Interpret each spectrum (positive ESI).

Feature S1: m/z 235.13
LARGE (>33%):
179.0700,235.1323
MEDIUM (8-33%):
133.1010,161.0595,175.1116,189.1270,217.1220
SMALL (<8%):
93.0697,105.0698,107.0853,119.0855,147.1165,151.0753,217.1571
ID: Low-mass fragments fit 107.0853 C8H11+, 93.0697 C7H9+. RT 9.4 min.

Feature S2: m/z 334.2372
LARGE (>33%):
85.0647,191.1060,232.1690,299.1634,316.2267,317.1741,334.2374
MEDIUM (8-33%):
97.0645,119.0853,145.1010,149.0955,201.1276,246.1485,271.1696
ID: Low-mass fragments fit 149.0955 C10H13O+, 119.0853 C9H11+, 97.0645 C6H9O+, 85.0647 C5H9O+. RT 8.9 min.

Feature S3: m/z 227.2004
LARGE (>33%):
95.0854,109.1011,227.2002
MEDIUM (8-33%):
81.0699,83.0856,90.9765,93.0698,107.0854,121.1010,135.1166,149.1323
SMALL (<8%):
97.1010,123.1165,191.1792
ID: Low-mass fragments fit 123.1165 C9H15+, 109.1011 C8H13+, 97.1010 C7H13+, 95.0854 C7H11+, 83.0856 C6H11+, 81.0699 C6H9+. RT 9.9 min.

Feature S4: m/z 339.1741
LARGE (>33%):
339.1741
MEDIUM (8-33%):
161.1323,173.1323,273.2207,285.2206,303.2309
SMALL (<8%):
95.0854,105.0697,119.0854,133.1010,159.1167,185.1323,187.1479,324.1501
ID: Low-mass fragments fit 173.1323 C13H17+, 161.1323 C12H17+, 159.1167 C12H15+, 119.0854 C9H11+, 105.0697 C8H9+, 95.0854 C7H11+. RT 9.3 min.

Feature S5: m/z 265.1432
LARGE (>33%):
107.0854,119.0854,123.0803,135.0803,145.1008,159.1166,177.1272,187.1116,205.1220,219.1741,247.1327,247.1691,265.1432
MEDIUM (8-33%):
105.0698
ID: Low-mass fragments fit 159.1166 C12H15+, 135.0803 C9H11O+, 123.0803 C8H11O+, 119.0854 C9H11+, 107.0854 C8H11+, 105.0698 C8H9+. RT 8.9 min.

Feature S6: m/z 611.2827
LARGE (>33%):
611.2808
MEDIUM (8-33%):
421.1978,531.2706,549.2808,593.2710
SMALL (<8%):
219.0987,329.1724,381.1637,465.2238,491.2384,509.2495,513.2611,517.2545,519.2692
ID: Unknown. RT 9.7 min.

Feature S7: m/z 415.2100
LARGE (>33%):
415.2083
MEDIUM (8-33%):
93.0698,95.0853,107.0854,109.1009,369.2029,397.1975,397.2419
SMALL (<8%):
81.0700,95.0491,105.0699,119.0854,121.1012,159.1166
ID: Low-mass fragments fit 159.1166 C12H15+, 119.0854 C9H11+, 109.1009 C8H13+, 107.0854 C8H11+, 105.0699 C8H9+, 95.0853 C7H11+, 95.0491 C6H7O+, 93.0698 C7H9+, 81.0700 C6H9+. RT 9.1 min.

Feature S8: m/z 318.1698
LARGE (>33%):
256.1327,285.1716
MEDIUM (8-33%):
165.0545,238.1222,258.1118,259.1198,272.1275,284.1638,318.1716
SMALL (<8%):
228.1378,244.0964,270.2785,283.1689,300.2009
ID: No annotation. RT 9.8 min.

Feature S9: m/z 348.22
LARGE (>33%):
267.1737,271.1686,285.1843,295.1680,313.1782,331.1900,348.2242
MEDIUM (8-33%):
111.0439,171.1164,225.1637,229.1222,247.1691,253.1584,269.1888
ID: Low-mass fragments fit 171.1164 C13H15+, 111.0439 C6H7O2+. RT 9.1 min.

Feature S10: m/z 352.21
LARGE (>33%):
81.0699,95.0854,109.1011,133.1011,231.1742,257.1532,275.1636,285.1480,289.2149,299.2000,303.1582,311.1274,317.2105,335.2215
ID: Low-mass fragments fit 109.1011 C8H13+, 95.0854 C7H11+, 81.0699 C6H9+. RT 9.8 min.

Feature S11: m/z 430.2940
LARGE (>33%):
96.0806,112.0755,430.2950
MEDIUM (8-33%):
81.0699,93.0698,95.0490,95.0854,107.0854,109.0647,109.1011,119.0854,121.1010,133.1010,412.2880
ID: Low-mass fragments fit 119.0854 C9H11+, 112.0755 C6H10NO+, 109.1011 C8H13+, 109.0647 C7H9O+, 107.0854 C8H11+, 96.0806 C6H10N+, 95.0854 C7H11+, 95.0490 C6H7O+, 93.0698 C7H9+, 81.0699 C6H9+. RT 8.8 min.

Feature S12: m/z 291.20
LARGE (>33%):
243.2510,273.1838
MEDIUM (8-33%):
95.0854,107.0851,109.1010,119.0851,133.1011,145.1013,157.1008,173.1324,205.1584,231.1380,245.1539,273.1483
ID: Not annotated. RT 8.9 min.

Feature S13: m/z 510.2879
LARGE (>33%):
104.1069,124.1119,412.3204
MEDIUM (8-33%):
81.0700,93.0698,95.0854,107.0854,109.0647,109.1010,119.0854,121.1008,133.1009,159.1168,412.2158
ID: Low-mass fragments fit 159.1168 C12H15+, 124.1119 C8H14N+, 119.0854 C9H11+, 109.1010 C8H13+, 109.0647 C7H9O+, 107.0854 C8H11+, 104.1069 C5H14NO+, 95.0854 C7H11+, 93.0698 C7H9+, 81.0700 C6H9+. Commonly read as 104.1069 (choline), though other structures fit. RT 9.7 min.

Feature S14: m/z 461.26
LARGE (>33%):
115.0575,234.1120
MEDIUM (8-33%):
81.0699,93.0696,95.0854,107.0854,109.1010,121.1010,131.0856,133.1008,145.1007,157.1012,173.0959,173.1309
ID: Low-mass fragments fit 157.1012 C12H13+, 131.0856 C10H11+, 109.1010 C8H13+, 107.0854 C8H11+, 95.0854 C7H11+, 93.0696 C7H9+, 81.0699 C6H9+. RT 9.5 min.

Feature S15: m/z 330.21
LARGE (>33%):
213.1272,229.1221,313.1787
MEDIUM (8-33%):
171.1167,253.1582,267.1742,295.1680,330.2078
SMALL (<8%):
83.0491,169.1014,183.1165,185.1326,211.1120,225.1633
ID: Low-mass fragments fit 83.0491 C5H7O+. RT 9.5 min.

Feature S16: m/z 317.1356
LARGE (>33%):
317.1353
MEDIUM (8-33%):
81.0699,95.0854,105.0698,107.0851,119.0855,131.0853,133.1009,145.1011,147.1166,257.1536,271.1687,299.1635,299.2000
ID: Low-mass fragments fit 147.1166 C11H15+, 131.0853 C10H11+, 119.0855 C9H11+, 107.0851 C8H11+, 105.0698 C8H9+, 95.0854 C7H11+, 81.0699 C6H9+. RT 9.2 min.

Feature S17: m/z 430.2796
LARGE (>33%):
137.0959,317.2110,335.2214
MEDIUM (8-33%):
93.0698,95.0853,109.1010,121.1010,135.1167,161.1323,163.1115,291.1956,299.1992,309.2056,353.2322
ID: Low-mass fragments fit 163.1115 C11H15O+, 161.1323 C12H17+, 137.0959 C9H13O+, 135.1167 C10H15+, 109.1010 C8H13+, 95.0853 C7H11+, 93.0698 C7H9+. RT 9.8 min.

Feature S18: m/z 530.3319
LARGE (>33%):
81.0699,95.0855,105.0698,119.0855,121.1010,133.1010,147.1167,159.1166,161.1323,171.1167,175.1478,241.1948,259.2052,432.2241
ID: Low-mass fragments fit 171.1167 C13H15+, 161.1323 C12H17+, 159.1166 C12H15+, 147.1167 C11H15+, 119.0855 C9H11+, 105.0698 C8H9+, 95.0855 C7H11+, 81.0699 C6H9+. RT 9.8 min.

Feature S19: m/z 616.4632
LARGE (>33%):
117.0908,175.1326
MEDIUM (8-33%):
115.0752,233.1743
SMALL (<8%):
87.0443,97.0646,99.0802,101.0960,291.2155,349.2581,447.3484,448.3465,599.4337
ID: Low-mass fragments fit 117.0908 C6H13O2+, 115.0752 C6H11O2+. RT 9.0 min.

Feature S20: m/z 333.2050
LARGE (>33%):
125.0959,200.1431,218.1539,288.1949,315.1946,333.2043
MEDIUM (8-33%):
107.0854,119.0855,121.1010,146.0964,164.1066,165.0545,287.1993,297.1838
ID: Low-mass fragments fit 146.0964 C10H12N+, 125.0959 C8H13O+, 119.0855 C9H11+, 107.0854 C8H11+. RT 9.7 min.

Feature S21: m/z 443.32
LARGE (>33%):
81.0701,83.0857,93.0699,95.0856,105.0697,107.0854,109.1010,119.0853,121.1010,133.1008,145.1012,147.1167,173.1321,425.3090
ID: Low-mass fragments fit 173.1321 C13H17+, 147.1167 C11H15+, 119.0853 C9H11+, 109.1010 C8H13+, 107.0854 C8H11+, 105.0697 C8H9+, 95.0856 C7H11+, 93.0699 C7H9+, 83.0857 C6H11+, 81.0701 C6H9+. RT 9.3 min.

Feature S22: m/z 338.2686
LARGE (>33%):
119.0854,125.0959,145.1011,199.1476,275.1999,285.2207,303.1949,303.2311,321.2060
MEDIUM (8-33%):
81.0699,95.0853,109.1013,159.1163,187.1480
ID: Low-mass fragments fit 125.0959 C8H13O+, 119.0854 C9H11+, 109.1013 C8H13+, 95.0853 C7H11+, 81.0699 C6H9+. RT 10.0 min.

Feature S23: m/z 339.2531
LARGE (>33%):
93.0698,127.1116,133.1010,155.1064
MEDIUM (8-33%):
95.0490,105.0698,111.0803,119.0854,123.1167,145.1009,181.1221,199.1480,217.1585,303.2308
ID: Low-mass fragments fit 155.1064 C9H15O2+, 127.1116 C8H15O+, 123.1167 C9H15+, 119.0854 C9H11+, 111.0803 C7H11O+, 105.0698 C8H9+, 95.0490 C6H7O+, 93.0698 C7H9+. RT 9.0 min.

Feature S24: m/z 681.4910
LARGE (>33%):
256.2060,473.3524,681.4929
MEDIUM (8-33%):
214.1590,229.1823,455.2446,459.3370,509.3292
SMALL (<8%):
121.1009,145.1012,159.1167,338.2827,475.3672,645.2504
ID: Low-mass fragments fit 159.1167 C12H15+. RT 9.4 min.

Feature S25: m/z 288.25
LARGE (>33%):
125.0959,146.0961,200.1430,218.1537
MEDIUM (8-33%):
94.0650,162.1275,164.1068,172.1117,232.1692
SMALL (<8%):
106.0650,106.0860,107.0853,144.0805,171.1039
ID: Not annotated. RT 9.7 min.

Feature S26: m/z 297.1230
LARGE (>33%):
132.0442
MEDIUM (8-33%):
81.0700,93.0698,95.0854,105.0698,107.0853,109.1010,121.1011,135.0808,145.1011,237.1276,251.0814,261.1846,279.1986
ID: Low-mass fragments fit 135.0808 C9H11O+, 109.1010 C8H13+, 107.0853 C8H11+, 105.0698 C8H9+, 95.0854 C7H11+, 93.0698 C7H9+, 81.0700 C6H9+. RT 9.5 min.

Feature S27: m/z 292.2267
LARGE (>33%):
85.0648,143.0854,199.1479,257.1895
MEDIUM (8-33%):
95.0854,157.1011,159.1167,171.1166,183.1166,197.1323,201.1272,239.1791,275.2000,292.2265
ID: Low-mass fragments fit 159.1167 C12H15+, 95.0854 C7H11+, 85.0648 C5H9O+. RT 9.3 min.

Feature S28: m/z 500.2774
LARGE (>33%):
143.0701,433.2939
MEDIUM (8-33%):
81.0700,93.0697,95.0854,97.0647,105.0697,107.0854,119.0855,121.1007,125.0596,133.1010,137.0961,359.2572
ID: Low-mass fragments fit 143.0701 C7H11O3+, 137.0961 C9H13O+, 125.0596 C7H9O2+, 119.0855 C9H11+, 107.0854 C8H11+, 105.0697 C8H9+, 97.0647 C6H9O+, 95.0854 C7H11+, 93.0697 C7H9+, 81.0700 C6H9+. RT 9.7 min.

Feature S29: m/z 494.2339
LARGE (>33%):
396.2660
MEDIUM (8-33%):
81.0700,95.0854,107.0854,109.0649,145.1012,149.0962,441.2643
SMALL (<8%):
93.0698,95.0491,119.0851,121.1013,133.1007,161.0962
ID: Low-mass fragments fit 149.0962 C10H13O+, 119.0851 C9H11+, 109.0649 C7H9O+, 107.0854 C8H11+, 95.0854 C7H11+, 95.0491 C6H7O+, 93.0698 C7H9+, 81.0700 C6H9+. RT 9.1 min.
